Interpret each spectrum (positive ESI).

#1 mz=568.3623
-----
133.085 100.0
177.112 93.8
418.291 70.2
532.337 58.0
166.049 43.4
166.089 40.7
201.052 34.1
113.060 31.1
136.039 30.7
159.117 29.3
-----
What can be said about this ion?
Precursor loses 2 H2O to 532.337. Fragments with one fitting formula: 159.117 C12H15+. It comes off at 517 s.

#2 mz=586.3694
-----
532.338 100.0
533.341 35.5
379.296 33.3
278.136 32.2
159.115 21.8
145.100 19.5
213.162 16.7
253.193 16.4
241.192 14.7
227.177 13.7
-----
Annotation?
Precursor loses 3 H2O to 532.338. Candidate ion formulas, none certain: C34H52NO7+, score 0.19. It comes off at 518 s.

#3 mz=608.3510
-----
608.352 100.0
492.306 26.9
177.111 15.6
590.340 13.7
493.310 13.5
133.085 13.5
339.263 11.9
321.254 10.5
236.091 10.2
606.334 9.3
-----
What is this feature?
Precursor loses H2O to 590.340. Candidate ion formulas, none certain: C31H50N3O9+, score 0.39. It comes off at 519 s.

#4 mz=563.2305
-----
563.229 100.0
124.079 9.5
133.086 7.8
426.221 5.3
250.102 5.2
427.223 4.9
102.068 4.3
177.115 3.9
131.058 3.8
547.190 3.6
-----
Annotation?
Composition C33H33FN2NaO4+; not identified further. Class: Pyrroles. Another ion of the same compound would help confirm this. Confidence 0.98. It comes off at 525 s.

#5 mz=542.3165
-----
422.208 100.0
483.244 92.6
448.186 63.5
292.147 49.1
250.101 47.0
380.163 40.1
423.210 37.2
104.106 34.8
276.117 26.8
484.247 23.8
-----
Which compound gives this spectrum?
Ion formula probably C28H49NO7P+. A better scan would help confirm this. It comes off at 529 s.

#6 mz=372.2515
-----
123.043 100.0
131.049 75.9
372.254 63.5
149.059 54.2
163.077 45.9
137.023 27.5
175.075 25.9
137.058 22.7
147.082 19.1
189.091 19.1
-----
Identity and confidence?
Composition C23H34NO3+; not identified further. A better scan would help confirm this. Confidence 0.97. It comes off at 539 s.
Annotated peaks: 372.254 precursor; 189.091 C12H13O2+; 175.075 C11H11O2+; 149.059 C9H9O2+; 137.058 C8H9O2+; 137.023 C7H5O3+; 131.049 C9H7O+; 123.043 C7H7O2+

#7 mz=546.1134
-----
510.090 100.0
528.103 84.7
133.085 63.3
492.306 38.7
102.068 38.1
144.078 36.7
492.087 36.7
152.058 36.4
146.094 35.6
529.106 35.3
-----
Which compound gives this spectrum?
Ion formula probably C27H20N3O10+. A better scan would help confirm this. It comes off at 541 s.

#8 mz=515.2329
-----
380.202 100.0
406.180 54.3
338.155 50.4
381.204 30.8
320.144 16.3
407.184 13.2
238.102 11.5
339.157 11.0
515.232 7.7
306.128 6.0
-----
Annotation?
Likely formula C31H31FN2O4 ([M+H]+, ion C31H32FN2O4+). Confidence 0.85. It comes off at 547 s.
Chance of each structure for C31H31FN2O4 [M+H]+: CC(C)c1c(C(=O)Nc2ccc(O)cc2)c(-c2ccccc2)c(-c2ccc(F)cc2)n1CCCCC(=O)O (in silico) 0.16; none of these 0.84
Annotated peaks: 515.232 precursor; 238.102 C16H13FN+

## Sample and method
Organisms in the study include: Homo sapiens, Rattus norvegicus
Acquired on: maXis
Preparation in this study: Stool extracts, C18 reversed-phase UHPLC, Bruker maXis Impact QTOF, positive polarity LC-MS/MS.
Material: stool
Method: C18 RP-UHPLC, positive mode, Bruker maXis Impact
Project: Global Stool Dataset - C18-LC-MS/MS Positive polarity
Keywords: Stool
MassIVE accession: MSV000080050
